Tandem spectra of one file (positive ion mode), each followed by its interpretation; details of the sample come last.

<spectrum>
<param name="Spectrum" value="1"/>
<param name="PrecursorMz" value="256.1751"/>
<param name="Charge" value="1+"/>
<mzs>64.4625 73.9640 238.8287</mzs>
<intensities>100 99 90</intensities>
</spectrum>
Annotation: Composition C10H26NO6+; not identified further. This ion alone may not settle the call. Some main peaks are unassigned, so the spectrum may be mixed. Eluted at 5.3 min. CE 50.

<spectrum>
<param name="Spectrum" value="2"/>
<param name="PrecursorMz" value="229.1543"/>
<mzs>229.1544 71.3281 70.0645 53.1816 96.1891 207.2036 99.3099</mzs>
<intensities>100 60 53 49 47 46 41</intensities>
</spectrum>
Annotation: Composition C11H21N2O3+; not identified further. This scan alone may not settle the call. Some main peaks are unassigned, so the spectrum may be mixed. Eluted at 5.3 min. CE 50.

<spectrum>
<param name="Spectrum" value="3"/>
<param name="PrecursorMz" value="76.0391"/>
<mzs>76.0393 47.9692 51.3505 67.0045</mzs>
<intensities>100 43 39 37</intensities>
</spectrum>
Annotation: Composition C2H6NO2+; not identified further. This scan alone may not settle the call. Some main peaks are unassigned, so the spectrum may be mixed. Eluted at 5.3 min. CE 50.

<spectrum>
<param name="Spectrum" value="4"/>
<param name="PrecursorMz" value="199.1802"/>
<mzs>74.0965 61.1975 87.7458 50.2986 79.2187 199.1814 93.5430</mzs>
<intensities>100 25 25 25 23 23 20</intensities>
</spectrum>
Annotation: Composition C11H23N2O+; not identified further. This scan alone may not settle the call. Eluted at 5.3 min. CE 50.

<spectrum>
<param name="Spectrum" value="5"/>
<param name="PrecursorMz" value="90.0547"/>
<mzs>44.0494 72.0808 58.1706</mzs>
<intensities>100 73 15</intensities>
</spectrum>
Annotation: Likely formula C3H7NO2 ([M+H]+, ion C3H8NO2+). Likely class: Carboxylic acids and derivatives. (p = 0.96). Eluted at 5.4 min. CE 50.
Fragment ions: m/z 44.0494 C2H6N+ loss of CH2O2
Candidates for C3H7NO2 [M+H]+, with the chance of each: Alanine, CC(N)C(=O)O: 50%; Sarcosine, CNCC(=O)O: 13%; not listed: 37%

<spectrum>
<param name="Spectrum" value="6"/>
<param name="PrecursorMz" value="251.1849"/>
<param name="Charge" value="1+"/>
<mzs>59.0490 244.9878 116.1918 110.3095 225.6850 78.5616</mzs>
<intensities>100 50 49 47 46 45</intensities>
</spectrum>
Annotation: Composition C12H27O5+; not identified further. This scan alone may not settle the call. Some main peaks are unassigned, so the spectrum may be mixed. Eluted at 5.3 min. CE 50.

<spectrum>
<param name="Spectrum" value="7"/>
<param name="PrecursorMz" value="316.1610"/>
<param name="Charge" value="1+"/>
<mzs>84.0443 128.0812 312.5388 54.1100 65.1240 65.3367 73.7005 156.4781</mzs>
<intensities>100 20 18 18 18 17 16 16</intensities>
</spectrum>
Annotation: Likely formula C12H21N5O5 ([M+H]+, ion C12H22N5O5+). Likely class: Carboxylic acids and derivatives. (p = 0.77). Eluted at 5.4 min. CE 50.
Fragment ions: m/z 84.0443 C4H6NO+; m/z 128.0812 C5H10N3O+ loss of C7H12N2O4
Candidates for C12H21N5O5 [M+H]+, with the chance of each: N2-Acetyl-glutaminyl-glutamamide, CC(=O)NC(CCC(N)=O)C(=O)NC(CCC(N)=O)C(N)=O: 41%; not listed: 59%

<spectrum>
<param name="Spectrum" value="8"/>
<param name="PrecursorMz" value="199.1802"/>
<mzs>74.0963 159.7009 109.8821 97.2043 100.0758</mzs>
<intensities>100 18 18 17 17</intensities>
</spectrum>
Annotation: Likely formula C11H22N2O ([M+H]+, ion C11H23N2O+). Likely class: Organic carbonic acids and derivatives. (p = 0.80). Eluted at 5.4 min. CE 50.
Fragment ions: m/z 74.0963 C4H12N+ loss of C7H11NO; m/z 100.0758 C5H10NO+ loss of C6H13N
Candidates for C11H22N2O [M+H]+, with the chance of each: 3-cyclohexyl-1,1-diethylurea, CCN(CC)C(=O)NC1CCCCC1: 40%; not listed: 60%

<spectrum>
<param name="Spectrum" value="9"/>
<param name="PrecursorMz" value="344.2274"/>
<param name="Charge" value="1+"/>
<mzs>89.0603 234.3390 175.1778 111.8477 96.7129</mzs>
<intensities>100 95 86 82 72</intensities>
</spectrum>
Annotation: [M+NH4]+ of C14H30O8; best candidate, uncertain: heptaethylene glycol, OCCOCCOCCOCCOCCOCCOCCO. Some main peaks are unassigned, so the spectrum may be mixed. Eluted at 5.3 min. CE 50.

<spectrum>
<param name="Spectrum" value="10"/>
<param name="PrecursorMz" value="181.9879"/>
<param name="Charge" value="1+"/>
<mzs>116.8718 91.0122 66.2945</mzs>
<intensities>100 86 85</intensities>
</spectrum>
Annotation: Likely inorganic or metal-containing ion. This scan alone may not settle the call. (p = 0.78) The spectrum may be mixed. Eluted at 5.4 min. CE 50.

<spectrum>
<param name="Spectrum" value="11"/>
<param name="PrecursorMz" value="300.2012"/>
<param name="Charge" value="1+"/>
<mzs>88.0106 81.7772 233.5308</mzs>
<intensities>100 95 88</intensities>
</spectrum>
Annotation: Composition C12H30NO7+; not identified further. This scan alone may not settle the call. Some main peaks are unassigned, so the spectrum may be mixed. Eluted at 5.4 min. CE 50.

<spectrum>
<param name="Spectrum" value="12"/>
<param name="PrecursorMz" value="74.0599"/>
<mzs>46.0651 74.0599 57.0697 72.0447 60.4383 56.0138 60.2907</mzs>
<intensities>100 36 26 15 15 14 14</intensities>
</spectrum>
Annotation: Likely formula C3H7NO ([M+H]+, ion C3H8NO+). (p = 0.99) The spectrum may be mixed. Eluted at 5.3 min. CE 50.
Fragment ions: m/z 46.0651 C2H8N+ loss of CO; m/z 74.0599 C3H8NO+ (precursor)
Candidates for C3H7NO [M+H]+, with the chance of each: Dimethylformamide, CN(C)C=O: 33%; N-ethylformamide, CCNC=O: 5%; N-Methylacetamide, CNC(C)=O: 4%; not listed: 58%

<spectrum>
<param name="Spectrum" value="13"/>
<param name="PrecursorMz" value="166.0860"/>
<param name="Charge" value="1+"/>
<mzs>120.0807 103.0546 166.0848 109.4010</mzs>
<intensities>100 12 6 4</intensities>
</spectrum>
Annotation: Likely formula C9H11NO2 ([M+H]+, ion C9H12NO2+). This scan alone may not settle the call. (p = 0.73). Eluted at 5.3 min. CE 50.
Fragment ions: m/z 103.0546 C8H7+ loss of CH5NO2; m/z 120.0807 C8H10N+ loss of CH2O2; m/z 166.0848 C9H12NO2+ (precursor)
Candidates for C9H11NO2 [M+H]+, with the chance of each: Phenylalanine, NC(Cc1ccccc1)C(=O)O: 32%; not listed: 68%

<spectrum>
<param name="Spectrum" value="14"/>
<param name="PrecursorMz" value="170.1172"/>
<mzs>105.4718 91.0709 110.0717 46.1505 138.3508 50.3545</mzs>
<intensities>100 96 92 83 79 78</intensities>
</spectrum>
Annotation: Composition C9H16NO2+; not identified further. This scan alone may not settle the call. Some main peaks are unassigned, so the spectrum may be mixed. The spectrum may be mixed. Eluted at 5.3 min. CE 50.

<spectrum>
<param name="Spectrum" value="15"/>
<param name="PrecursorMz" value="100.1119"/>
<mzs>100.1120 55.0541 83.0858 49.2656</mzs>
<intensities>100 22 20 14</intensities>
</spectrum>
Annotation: Composition C6H14N+; not identified further. (p = 1.00). Eluted at 5.3 min. CE 50.
Fragment ions: m/z 55.0541 C4H7+ loss of C2H7N; m/z 83.0858 C6H11+ loss of NH3; m/z 100.1120 C6H14N+ (precursor)

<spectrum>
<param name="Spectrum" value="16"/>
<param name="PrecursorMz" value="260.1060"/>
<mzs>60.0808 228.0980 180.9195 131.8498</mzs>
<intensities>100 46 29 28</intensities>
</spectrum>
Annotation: Ion formula probably C10H18N3O3S+. This scan alone may not settle the call. Some main peaks are unassigned, so the spectrum may be mixed. Eluted at 5.4 min. CE 50.

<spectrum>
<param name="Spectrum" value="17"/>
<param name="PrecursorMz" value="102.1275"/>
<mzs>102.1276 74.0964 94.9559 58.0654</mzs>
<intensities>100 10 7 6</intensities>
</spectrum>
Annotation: Likely formula C6H15N ([M+H]+, ion C6H16N+). Likely class: Organonitrogen compounds. (p = 0.84). Eluted at 5.3 min. CE 50.
Fragment ions: m/z 58.0654 C3H8N+ loss of C3H8; m/z 74.0964 C4H12N+ loss of C2H4; m/z 102.1276 C6H16N+ (precursor)
Candidates for C6H15N [M+H]+, with the chance of each: Triethylamine, CCN(CC)CC: 41%; hexylamine, CCCCCCN: 16%; 1,3-Dimethylbutylamine, CC(C)CC(C)N: 4%; not listed: 39%

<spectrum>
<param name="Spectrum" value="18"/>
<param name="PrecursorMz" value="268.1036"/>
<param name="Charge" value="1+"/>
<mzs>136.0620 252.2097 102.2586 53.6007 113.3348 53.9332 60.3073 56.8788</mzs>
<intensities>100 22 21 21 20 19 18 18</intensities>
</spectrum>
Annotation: Composition C10H14N5O4+; not identified further. Some main peaks are unassigned, so the spectrum may be mixed. Eluted at 5.3 min. CE 50.

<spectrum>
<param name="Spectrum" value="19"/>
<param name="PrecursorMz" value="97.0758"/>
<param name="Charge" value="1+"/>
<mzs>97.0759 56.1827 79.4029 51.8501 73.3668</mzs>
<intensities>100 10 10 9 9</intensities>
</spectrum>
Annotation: Composition C5H9N2+; not identified further. This scan alone may not settle the call. Eluted at 5.4 min. CE 50.

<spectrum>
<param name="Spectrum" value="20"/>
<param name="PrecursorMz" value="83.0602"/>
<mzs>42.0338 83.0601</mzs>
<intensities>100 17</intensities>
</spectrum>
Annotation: Composition C4H7N2+; not identified further. (p = 0.99). Eluted at 5.3 min. CE 50.
Fragment ions: m/z 42.0338 C2H4N+ loss of C2H3N; m/z 83.0601 C4H7N2+ (precursor)

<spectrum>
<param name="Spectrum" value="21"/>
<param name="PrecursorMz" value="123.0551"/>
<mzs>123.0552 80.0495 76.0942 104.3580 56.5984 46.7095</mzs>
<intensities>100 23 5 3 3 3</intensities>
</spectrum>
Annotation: Likely formula C6H6N2O ([M+H]+, ion C6H7N2O+). This scan alone may not settle the call. (p = 0.82). Eluted at 5.3 min. CE 50.
Fragment ions: m/z 80.0495 C5H6N+ loss of HNCO; m/z 123.0552 C6H7N2O+ (precursor)
Candidates for C6H6N2O [M+H]+, with the chance of each: Nicotinamide, NC(=O)c1cccnc1: 39%; Isonicotinamide, NC(=O)c1ccncc1: 8%; 4H-pyrrolo[1,2-e][1,2,5]oxadiazine, C1=NOc2cccn2C1: 4%; not listed: 49%

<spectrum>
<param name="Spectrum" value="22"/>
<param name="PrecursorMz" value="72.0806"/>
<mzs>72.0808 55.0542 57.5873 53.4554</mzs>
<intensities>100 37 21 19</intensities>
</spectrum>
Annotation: Composition C4H10N+; not identified further. This scan alone may not settle the call. Eluted at 5.3 min. CE 50.

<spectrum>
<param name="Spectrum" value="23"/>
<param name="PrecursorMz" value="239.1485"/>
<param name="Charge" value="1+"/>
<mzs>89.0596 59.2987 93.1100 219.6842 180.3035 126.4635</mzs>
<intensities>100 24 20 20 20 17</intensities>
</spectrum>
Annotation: Composition C10H23O6+; not identified further. This scan alone may not settle the call. Eluted at 5.3 min. CE 50.

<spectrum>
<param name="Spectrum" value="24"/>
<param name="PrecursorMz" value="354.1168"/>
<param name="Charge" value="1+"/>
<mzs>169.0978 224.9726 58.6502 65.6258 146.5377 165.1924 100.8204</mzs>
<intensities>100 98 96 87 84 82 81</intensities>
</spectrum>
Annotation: Composition C12H21KN5O5+; not identified further. This ion alone may not settle the call. Some main peaks are unassigned, so the spectrum may be mixed. Eluted at 5.4 min. CE 50.

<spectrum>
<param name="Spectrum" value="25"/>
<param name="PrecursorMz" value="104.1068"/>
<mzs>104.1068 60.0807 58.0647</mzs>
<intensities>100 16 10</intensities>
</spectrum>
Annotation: Best structure, with high confidence: Choline, C[N+](C)(C)CCO (C5H14NO, [M]+). Likely class: Organonitrogen compounds. (p = 0.93). Eluted at 5.4 min. CE 50.
Fragment ions: m/z 58.0647 C3H8N+ dimethyliminium; m/z 60.0807 C3H10N+ protonated trimethylamine; m/z 104.1068 C5H14NO+ (precursor)
Candidates for C5H14NO [M]+, with the chance of each: Choline, C[N+](C)(C)CCO: 93%; not listed: 7%

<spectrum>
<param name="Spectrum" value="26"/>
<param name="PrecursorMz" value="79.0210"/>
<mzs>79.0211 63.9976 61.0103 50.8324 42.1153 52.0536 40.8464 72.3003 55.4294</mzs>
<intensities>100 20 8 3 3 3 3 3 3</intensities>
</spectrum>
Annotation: [M+H]+ of C2H6OS; a weak lead is Dimethyl sulfoxide, C[S+](C)[O-] or something close to it. (p = 0.53). Eluted at 5.3 min. CE 50.
Fragment ions: m/z 61.0103 C2H5S+ loss of H2O; m/z 79.0211 C2H7OS+ (precursor)
Candidates for C2H6OS [M+H]+, with the chance of each: Dimethyl sulfoxide, C[S+](C)[O-]: 43%; 2-Mercaptoethanol, OCCS: 10%; 1-sulfanylethanol, CC(O)S: 7%; not listed: 40%

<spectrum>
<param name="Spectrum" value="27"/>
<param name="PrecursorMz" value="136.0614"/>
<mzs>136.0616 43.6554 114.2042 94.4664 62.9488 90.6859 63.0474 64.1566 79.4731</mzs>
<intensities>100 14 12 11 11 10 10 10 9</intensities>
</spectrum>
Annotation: Composition C5H6N5+; not identified further. This scan alone may not settle the call. Eluted at 5.3 min. CE 50.

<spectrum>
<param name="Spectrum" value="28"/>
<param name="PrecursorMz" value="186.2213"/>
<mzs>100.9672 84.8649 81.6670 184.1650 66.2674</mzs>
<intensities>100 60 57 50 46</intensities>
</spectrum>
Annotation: Composition C12H28N+; not identified further. Some main peaks are unassigned, so the spectrum may be mixed. The spectrum may be mixed. Eluted at 5.3 min. CE 50.

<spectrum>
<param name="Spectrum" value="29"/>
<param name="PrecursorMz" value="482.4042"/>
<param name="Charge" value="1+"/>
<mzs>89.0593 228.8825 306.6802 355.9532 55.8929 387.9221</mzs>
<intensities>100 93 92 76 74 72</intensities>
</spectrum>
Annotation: Ion formula probably C25H56NO7+. This scan alone may not settle the call. Some main peaks are unassigned, so the spectrum may be mixed. Eluted at 5.3 min. CE 50.

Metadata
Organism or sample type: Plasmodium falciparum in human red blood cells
Instrument: Thermo Orbitrap Exploris 240
Treatment: vehicle (DMSO)
Material: red blood cells
Time: 8 h
Health: infected
Strain: PfD7-GFP
Sample: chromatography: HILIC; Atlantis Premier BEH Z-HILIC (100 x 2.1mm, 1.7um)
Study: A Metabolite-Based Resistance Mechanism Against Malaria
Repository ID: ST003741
